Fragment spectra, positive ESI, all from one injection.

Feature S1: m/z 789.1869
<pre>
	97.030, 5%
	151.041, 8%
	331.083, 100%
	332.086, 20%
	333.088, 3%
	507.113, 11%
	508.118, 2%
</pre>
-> Likely formula C36H36O20 ([M+H]+, ion C36H37O20+). Observed at 4.3 min.
Peaks: 97.030 C5H5O2+; 151.041 C8H7O3+; 331.083 C17H15O7+

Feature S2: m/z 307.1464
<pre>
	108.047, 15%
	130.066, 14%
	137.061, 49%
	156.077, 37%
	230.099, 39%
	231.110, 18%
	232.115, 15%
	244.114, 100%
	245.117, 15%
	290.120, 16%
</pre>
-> Best ion formula, uncertain: C19H19N2O2+. Observed at 4.3 min.
Candidates for C19H18N2O2 [M+H]+, with the chance of each: O=C(O)C1Cc2c([nH]c3ccccc23)C(Cc2ccccc2)N1 (0.08); NC1CCc2c(-c3ccccc3)n(CC(=O)O)c3cccc1c23 (0.07); Cc1ccc(C2NC(C(=O)O)Cc3c2[nH]c2ccccc32)cc1 (0.06); other (0.79)
Peaks: 130.066 C9H8N+; 137.061 C8H9O2+; 230.099 C17H12N+ (loss of C2H7NO2); 232.115 C17H14N+ (loss of C2H5NO2); 244.114 C18H14N+ (loss of CH5NO2); 290.120 C19H16NO2+ (loss of NH3)

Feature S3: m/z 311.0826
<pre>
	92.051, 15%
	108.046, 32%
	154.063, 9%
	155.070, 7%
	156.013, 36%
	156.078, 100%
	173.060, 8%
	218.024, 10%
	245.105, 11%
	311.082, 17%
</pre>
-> [M+H]+ of C12H14N4O4S, probably Sulfadimethoxine, COc1cc(NS(=O)(=O)c2ccc(N)cc2)nc(OC)n1. Observed at 4.3 min.
Candidates for C12H14N4O4S [M+H]+, with the chance of each: Sulfadimethoxine, COc1cc(NS(=O)(=O)c2ccc(N)cc2)nc(OC)n1 (0.79); sulphamoprine, COc1cc(OC)nc(NS(=O)(=O)c2ccc(N)cc2)n1 (0.09); Sulfadoxine, COc1ncnc(NS(=O)(=O)c2ccc(N)cc2)c1OC (0.05); other (0.07)
Peaks: 92.051 C6H6N+; 108.046 C6H6NO+; 154.063 C6H8N3O2+; 156.013 C6H6NO2S+; 156.078 C6H10N3O2+; 218.024 C6H8N3O4S+ (loss of C6H7N); 245.105 C12H13N4O2+ (loss of H2O2S); 311.082 C12H15N4O4S+ (precursor)

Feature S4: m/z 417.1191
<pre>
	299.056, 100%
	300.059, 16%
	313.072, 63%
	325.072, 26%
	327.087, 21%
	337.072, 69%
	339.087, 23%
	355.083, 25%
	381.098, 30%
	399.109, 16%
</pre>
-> Tentatively CC1OC(c2c(O)cc(O)c3c(=O)cc(-c4ccc(O)c(O)c4)oc23)CC(O)C1O or a related isomer (C21H20O9, [M+H]+). Likely class: Flavonoids. Observed at 4.7 min.
Candidates for C21H20O9 [M+H]+, with the chance of each: CC1OC(c2c(O)cc(O)c3c(=O)cc(-c4ccc(O)c(O)c4)oc23)CC(O)C1O (0.13); CC1OC(c2c(O)cc3oc(-c4ccc(O)c(O)c4)cc(=O)c3c2O)CC(O)C1O (0.04); other (0.83)
Peaks: 299.056 C16H11O6+; 313.072 C17H13O6+; 325.072 C18H13O6+ (loss of C3H8O3); 337.072 C19H13O6+ (loss of C2H8O3); 339.087 C19H15O6+ (loss of C2H6O3); 355.083 C19H15O7+ (loss of C2H6O2); 381.098 C21H17O7+ (loss of 2 H2O); 399.109 C21H19O8+ (loss of H2O)

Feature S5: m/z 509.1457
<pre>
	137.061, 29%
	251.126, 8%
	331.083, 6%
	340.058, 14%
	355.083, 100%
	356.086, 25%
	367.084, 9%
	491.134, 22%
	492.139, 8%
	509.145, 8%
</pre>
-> Likely formula C27H24O10 ([M+H]+, ion C27H25O10+). Observed at 4.8 min.
Candidates for C27H24O10 [M+H]+, with the chance of each: COc1cc(C2c3c(cc(OC)c(O)c3OC)-c3oc4cc(O)cc(O)c4c(=O)c3C2CO)ccc1O (0.14); other (0.86)
Peaks: 137.061 C8H9O2+; 331.083 C17H15O7+; 340.058 C18H12O7+•; 355.083 C19H15O7+; 367.084 C20H15O7+; 509.145 C27H25O10+ (precursor)

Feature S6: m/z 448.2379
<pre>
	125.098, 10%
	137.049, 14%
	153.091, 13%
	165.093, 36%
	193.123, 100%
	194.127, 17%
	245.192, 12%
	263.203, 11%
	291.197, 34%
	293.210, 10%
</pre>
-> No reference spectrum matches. No formula scored well. Fragments with one fitting formula: 125.098 C8H13O+. Observed at 4.9 min.

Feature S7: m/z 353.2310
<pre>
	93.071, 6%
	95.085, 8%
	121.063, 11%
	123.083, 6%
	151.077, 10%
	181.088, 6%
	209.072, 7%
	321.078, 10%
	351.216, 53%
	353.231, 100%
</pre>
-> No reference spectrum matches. No formula scored well. Fragments with one fitting formula: 93.071 C7H9+. Observed at 5.1 min.

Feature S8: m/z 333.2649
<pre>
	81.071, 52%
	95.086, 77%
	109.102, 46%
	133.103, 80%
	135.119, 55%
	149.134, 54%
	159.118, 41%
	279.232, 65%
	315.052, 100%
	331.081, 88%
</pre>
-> Likely formula C18H36O5 ([M+H]+, ion C18H37O5+). Likely class: Fatty Acyls. Observed at 5.2 min.
Peaks: 81.071 C6H9+; 95.086 C7H11+; 109.102 C8H13+; 133.103 C10H13+; 135.119 C10H15+; 149.134 C11H17+; 159.118 C12H15+

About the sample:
Source: Zea mays
MS platform: maXis
Study design: Corn silage samples were collected before and after ensiling (fermentation) for a foodomics metabolomics profile. The design supports comparing pre-fermentation and post-fermentation silage.
Preparation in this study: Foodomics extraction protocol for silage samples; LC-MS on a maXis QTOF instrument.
Run details: material: corn silage; treatment: after ensiling
Data set: Corn silage samples 2017-2018
Tags: silage, fermented
